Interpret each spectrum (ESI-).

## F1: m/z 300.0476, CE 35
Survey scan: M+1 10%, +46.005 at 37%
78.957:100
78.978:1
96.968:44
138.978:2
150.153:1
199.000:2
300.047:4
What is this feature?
Best ion formula, uncertain: C8H15NO9P-. Much of the strong signal is not assigned to this ion. Eluted at 8.1 min.

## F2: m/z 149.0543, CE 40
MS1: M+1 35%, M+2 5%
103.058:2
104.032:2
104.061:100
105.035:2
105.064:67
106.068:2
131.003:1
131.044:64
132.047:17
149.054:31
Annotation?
Neutral losses: H2O to 131.044, CO2 to 105.064. No confident formula. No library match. Eluted at 8.1 min.

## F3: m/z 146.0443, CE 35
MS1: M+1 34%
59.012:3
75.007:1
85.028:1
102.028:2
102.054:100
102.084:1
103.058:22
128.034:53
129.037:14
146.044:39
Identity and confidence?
Neutral losses: H2O to 128.034, CO2 to 102.054. No confident formula. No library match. Eluted at 8.1 min.

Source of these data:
Source: Mus musculus
Acquired on: Thermo Q Exactive Orbitrap
Preparation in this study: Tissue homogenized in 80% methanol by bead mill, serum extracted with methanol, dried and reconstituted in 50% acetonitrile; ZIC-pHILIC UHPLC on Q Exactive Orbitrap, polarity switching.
Time: embryonic day 15
Treatment: 13C-glucose infusion of dam for 3 hours
Material: fetal brain
Genotype: wild type dam
Health: normal pregnancy (euglycemic)
Dataset: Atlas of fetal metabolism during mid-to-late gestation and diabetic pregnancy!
